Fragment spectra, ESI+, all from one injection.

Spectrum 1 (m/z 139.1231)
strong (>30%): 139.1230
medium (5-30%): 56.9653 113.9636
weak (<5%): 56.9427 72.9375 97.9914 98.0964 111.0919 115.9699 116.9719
Ion formula probably C8H15N2+. This spectrum alone may not be enough to confirm it. RT 0.6 min.

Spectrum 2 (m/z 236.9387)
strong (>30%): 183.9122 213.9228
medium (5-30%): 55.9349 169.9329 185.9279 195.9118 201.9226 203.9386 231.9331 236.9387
Reads as inorganic or metal-containing ion. RT 0.6 min.

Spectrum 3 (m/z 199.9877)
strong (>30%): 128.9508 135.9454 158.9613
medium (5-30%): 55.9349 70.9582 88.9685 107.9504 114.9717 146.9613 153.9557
Reads as inorganic or metal-containing ion. RT 0.9 min.

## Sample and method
MS platform: Q Exactive
Preparation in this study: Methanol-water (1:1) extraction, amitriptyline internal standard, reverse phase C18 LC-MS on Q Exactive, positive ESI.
Treatment: phloretin
Medium: diluted BHI
Time: 12 h
Method: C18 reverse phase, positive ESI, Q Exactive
Extract: methanol-water (1:1)
Run type: medium control
Setting: anaerobic
Dataset: Bacteroides thetaiotaomicron
